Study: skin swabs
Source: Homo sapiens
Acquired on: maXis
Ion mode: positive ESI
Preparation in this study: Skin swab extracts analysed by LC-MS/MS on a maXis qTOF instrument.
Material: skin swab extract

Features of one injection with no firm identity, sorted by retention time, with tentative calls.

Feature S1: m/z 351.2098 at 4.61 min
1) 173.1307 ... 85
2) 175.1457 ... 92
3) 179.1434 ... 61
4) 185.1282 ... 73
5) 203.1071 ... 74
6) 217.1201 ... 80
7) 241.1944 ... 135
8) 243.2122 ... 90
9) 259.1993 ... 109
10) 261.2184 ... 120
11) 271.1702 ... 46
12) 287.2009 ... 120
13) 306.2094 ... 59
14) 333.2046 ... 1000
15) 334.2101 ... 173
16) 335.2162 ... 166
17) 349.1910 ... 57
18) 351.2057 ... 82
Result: Ion formula probably C20H29O5+. The selected precursor is its M+2 isotope peak.

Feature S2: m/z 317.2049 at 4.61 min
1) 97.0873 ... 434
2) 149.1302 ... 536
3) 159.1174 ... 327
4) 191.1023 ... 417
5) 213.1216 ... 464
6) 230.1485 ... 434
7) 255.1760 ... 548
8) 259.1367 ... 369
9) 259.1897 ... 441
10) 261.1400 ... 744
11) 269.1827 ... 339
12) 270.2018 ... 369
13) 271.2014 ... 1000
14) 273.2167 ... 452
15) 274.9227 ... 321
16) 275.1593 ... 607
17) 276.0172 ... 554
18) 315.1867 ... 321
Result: Precursor loses C3H6 to 275.1593, CO2 to 273.2167, CH2O2 to 271.2014, C4H8 to 261.1400.

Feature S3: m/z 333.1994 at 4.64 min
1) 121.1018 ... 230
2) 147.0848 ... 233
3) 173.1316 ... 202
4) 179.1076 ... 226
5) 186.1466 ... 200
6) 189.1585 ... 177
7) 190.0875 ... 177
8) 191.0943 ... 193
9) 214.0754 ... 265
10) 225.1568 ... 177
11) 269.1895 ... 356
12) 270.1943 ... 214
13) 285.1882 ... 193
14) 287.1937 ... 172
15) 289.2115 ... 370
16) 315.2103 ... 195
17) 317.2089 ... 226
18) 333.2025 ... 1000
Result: Precursor loses CO2 to 289.2115, CH2O2 to 287.1937. Small ions: 121.1018 C9H13+.

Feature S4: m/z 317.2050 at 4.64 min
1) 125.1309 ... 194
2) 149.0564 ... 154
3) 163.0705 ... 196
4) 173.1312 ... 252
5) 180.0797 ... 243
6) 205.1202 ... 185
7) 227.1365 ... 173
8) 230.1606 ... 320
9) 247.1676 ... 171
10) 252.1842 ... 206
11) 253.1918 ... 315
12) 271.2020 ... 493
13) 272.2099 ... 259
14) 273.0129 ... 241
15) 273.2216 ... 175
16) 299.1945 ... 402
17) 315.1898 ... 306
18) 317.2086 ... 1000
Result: Ion formula probably C15H29N2O5+. The call may need more than this one scan.
Peak formulas, by exact mass: m/z 125.1309 C9H17+ | m/z 149.0564 C4H9N2O4+ | m/z 163.0705 C5H11N2O4+ | m/z 173.1312 C13H17+ | m/z 227.1365 C11H19N2O3+ loss of C4H10O2 | m/z 247.1676 C11H23N2O4+ loss of C4H6O | m/z 253.1918 C14H25N2O2+ loss of CH2O2 + H2O | m/z 271.2020 C14H27N2O3+ loss of CH2O2 | m/z 299.1945 C15H27N2O4+ loss of H2O | m/z 317.2086 precursor

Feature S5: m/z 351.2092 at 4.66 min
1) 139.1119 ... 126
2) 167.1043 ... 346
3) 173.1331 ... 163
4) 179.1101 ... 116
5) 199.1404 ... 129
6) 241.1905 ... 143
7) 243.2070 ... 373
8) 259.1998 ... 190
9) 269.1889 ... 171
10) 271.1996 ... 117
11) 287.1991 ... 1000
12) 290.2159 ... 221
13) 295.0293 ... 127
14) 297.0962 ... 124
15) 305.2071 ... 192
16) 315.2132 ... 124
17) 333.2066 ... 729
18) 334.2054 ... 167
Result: Ion formula probably C20H29O5+. The selected precursor is its M+2 isotope peak.

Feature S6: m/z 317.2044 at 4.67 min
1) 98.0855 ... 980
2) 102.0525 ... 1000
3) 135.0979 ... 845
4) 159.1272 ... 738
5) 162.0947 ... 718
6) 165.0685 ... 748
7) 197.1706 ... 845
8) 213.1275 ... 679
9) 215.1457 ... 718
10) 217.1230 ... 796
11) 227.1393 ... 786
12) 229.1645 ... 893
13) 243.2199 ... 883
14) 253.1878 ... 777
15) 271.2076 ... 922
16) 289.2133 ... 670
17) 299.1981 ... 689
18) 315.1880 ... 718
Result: Precursor loses CH2O2 + H2O to 253.1878.

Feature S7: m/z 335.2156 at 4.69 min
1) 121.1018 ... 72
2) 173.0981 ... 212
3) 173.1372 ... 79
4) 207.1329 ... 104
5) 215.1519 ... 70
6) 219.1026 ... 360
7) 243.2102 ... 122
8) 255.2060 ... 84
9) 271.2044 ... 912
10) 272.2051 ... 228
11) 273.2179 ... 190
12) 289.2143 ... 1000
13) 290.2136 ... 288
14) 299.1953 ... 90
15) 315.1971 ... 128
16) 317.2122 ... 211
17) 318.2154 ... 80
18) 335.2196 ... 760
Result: Ion formula probably C20H29O4+. The selected precursor is its M+2 isotope peak.

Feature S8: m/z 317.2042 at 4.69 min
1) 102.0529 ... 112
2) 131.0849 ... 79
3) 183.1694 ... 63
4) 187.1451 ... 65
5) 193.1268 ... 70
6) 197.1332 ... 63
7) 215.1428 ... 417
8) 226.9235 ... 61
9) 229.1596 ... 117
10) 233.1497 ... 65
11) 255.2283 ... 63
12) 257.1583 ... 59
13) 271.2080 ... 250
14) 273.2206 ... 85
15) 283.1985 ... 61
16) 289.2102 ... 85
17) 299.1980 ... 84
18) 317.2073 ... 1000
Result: Precursor loses CO to 289.2102. Small ions: 102.0529 C4H8NO2+.

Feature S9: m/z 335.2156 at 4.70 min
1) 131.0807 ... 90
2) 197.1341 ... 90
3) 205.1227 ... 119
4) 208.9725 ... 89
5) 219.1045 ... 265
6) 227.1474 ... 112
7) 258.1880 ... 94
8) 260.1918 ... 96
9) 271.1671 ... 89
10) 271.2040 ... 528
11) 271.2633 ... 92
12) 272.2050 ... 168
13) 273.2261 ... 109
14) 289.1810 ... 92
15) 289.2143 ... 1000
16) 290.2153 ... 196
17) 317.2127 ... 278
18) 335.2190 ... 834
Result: Ion formula probably C15H31N2O6+. The call may need more than this one scan.
Peak formulas, by exact mass: m/z 131.0807 C5H11N2O2+ | m/z 205.1227 C13H17O2+ | m/z 271.1671 C13H23N2O4+ loss of C2H8O2 | m/z 271.2040 C14H27N2O3+ loss of CH2O2 + H2O | m/z 289.2143 C14H29N2O4+ loss of CH2O2 | m/z 335.2190 precursor
Candidates for C15H30N2O6 [M+H]+, with the chance of each: CC(C)(CO)C(O)C(=O)NCCCNC(=O)C(O)C(C)(C)CO: 0.41 | CC(C)(CO)CC(=O)NCC(O)CNC(=O)C(O)C(C)(C)CO: 0.04 | other: 0.55

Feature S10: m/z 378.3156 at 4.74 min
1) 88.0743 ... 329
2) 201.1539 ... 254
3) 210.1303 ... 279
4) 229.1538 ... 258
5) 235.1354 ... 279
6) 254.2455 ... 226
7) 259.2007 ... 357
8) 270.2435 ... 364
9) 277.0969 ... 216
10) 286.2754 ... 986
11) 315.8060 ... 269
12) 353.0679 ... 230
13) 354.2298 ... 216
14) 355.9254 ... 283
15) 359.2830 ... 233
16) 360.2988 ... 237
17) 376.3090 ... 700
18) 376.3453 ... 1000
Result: Small ions: 88.0743 C4H10NO+.

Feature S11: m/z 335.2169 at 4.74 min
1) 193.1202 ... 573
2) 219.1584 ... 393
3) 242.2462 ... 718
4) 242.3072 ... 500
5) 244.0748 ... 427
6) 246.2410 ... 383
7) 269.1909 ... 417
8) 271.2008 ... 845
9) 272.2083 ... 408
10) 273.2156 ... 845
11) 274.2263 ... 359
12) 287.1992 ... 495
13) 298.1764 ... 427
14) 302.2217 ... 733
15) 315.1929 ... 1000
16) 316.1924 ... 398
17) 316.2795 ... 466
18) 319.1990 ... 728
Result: Precursor loses CH2O2 + H2O to 271.2008. Tentative formulas, best first: C15H31N2O6+ (54% of fragment height).

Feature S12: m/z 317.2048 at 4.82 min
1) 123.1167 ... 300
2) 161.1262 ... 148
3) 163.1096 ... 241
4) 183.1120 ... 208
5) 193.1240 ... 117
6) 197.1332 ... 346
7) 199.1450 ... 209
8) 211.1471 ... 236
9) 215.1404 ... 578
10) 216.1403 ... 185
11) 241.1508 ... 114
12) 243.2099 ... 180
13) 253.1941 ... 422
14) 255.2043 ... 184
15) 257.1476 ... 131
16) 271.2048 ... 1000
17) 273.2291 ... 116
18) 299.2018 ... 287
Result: Ion formula probably C15H29N2O5+. The call may need more than this one scan.

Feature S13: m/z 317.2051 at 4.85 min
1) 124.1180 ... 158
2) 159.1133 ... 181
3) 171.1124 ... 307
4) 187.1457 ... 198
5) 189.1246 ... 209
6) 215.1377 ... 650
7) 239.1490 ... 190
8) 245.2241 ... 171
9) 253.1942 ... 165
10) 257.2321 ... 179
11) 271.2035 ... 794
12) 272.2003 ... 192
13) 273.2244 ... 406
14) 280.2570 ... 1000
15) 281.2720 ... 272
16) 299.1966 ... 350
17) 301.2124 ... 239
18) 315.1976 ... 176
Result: Ion formula probably C15H29N2O5+. The call may need more than this one scan.

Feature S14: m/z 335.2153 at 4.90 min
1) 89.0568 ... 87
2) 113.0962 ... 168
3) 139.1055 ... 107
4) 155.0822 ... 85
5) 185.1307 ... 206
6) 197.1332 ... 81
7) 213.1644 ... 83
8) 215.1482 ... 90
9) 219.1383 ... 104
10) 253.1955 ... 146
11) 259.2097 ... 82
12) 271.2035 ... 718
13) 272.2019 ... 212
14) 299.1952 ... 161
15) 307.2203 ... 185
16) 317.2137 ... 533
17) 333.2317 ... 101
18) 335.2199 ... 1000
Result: Ion formula probably C20H29O4+. The selected precursor is its M+2 isotope peak.

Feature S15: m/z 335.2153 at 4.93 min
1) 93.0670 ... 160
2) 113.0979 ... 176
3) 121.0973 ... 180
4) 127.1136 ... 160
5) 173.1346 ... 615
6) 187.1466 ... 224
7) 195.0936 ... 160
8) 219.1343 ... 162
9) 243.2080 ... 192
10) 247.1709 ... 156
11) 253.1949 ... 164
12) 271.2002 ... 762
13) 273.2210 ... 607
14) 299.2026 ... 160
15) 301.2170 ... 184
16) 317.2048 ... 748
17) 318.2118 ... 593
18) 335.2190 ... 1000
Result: Ion formula probably C20H29O4+. The selected precursor is its M+2 isotope peak.

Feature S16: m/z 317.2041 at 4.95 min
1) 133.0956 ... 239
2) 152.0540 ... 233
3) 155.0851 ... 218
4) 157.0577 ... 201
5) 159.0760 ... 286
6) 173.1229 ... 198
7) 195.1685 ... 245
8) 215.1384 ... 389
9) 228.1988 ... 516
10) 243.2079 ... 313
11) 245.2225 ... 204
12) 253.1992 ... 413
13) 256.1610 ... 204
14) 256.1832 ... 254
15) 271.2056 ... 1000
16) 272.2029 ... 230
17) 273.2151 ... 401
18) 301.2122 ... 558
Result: Precursor loses CO2 to 273.2151. Small ions: 133.0956 C5H13N2O2+.

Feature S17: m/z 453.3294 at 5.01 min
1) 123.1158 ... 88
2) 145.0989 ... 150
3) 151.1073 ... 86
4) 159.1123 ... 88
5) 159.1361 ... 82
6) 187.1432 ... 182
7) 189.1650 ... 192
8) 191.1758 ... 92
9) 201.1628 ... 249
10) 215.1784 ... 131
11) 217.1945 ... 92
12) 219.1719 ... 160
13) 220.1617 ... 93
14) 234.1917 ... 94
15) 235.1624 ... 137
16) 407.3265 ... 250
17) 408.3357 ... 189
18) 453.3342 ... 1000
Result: Precursor loses CH2O2 to 407.3265.

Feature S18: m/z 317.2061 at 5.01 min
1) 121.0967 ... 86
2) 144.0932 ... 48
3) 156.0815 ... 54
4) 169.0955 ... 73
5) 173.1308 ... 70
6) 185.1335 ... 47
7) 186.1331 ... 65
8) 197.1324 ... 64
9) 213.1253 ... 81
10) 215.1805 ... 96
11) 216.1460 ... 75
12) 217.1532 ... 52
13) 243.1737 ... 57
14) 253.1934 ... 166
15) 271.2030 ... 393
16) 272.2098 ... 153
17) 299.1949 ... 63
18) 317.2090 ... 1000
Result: Ion formula probably C15H29N2O5+. The call may need more than this one scan.
Peak formulas, by exact mass: m/z 121.0967 C4H13N2O2+ | m/z 156.0815 C11H10N+ | m/z 169.0955 C8H13N2O2+ | m/z 173.1308 C13H17+ | m/z 185.1335 C14H17+ | m/z 213.1253 C10H17N2O3+ | m/z 217.1532 C10H21N2O3+ | m/z 253.1934 C14H25N2O2+ loss of CH2O2 + H2O | m/z 271.2030 C14H27N2O3+ loss of CH2O2 | m/z 299.1949 C15H27N2O4+ loss of H2O | m/z 317.2090 precursor

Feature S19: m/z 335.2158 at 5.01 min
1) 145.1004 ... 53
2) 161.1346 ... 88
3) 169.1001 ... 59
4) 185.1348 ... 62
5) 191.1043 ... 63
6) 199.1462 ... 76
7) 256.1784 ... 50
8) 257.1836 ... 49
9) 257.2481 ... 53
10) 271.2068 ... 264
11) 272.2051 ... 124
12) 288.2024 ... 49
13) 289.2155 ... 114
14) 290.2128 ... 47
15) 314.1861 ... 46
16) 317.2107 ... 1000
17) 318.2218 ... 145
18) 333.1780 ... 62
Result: Ion formula probably C15H31N2O6+. The call may need more than this one scan. Much of the strong signal is not assigned to this ion.

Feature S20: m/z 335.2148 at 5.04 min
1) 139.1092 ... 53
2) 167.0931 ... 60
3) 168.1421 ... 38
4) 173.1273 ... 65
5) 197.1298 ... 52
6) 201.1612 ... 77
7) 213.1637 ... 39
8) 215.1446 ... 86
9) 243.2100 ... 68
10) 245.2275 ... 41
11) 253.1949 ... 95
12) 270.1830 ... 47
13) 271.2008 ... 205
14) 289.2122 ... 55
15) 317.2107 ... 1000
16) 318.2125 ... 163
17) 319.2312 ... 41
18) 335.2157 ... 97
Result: Ion formula probably C15H31N2O6+. The call may need more than this one scan. Much of the strong signal is not assigned to this ion.

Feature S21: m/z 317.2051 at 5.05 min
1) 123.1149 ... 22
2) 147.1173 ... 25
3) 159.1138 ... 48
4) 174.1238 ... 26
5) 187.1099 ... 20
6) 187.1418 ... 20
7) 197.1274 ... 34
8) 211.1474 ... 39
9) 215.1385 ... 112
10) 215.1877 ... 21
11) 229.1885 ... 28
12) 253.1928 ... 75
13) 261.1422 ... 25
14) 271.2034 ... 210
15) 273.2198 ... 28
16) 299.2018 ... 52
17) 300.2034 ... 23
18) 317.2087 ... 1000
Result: Ion formula probably C15H29N2O5+. This scan alone may not settle the call.
Peak formulas, by exact mass: m/z 123.1149 C9H15+ | m/z 147.1173 C11H15+ | m/z 159.1138 C7H15N2O2+ | m/z 187.1099 C13H15O+ | m/z 187.1418 C9H19N2O2+ | m/z 197.1274 C10H17N2O2+ | m/z 215.1385 C10H19N2O3+ | m/z 229.1885 C12H25N2O2+ loss of C3H4O3 | m/z 253.1928 C14H25N2O2+ loss of CH2O2 + H2O | m/z 261.1422 C11H21N2O5+ loss of C4H8 | m/z 271.2034 C14H27N2O3+ loss of CH2O2 | m/z 273.2198 C14H29N2O3+ loss of CO2 | m/z 317.2087 precursor

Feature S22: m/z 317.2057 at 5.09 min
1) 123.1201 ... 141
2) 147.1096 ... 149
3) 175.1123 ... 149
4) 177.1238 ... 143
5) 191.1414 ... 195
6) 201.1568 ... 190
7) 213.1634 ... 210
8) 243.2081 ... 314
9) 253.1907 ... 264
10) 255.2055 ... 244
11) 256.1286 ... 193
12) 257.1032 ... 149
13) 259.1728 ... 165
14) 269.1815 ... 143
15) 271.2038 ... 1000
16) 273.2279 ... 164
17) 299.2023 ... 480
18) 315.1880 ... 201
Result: Precursor loses CH2O2 + H2O to 253.1907.

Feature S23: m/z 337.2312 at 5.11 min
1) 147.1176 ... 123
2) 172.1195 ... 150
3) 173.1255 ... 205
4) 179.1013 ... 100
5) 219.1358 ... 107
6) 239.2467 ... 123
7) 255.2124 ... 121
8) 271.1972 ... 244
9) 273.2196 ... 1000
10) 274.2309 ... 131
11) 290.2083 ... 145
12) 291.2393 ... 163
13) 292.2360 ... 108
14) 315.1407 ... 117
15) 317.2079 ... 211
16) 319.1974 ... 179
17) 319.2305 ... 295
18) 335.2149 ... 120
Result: Ion formula probably C20H31O4+. The selected precursor is its M+2 isotope peak.

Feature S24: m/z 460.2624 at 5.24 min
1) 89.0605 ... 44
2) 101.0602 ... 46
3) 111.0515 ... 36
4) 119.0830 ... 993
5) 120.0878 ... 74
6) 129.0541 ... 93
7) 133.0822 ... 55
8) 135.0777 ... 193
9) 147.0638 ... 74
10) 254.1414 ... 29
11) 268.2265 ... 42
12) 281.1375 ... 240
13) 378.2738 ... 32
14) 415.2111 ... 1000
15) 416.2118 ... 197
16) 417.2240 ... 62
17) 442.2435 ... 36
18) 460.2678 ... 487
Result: Ion formula probably C26H38NO6+.

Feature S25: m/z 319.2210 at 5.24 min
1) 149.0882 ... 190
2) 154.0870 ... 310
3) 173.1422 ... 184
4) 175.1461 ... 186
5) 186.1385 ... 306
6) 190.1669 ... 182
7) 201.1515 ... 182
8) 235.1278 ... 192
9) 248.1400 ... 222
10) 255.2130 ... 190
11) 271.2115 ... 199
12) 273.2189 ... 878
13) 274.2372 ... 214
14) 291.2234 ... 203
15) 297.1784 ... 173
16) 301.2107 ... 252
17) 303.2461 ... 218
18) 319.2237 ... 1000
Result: Ion formula probably C20H29O3+. The selected precursor is its M+2 isotope peak.
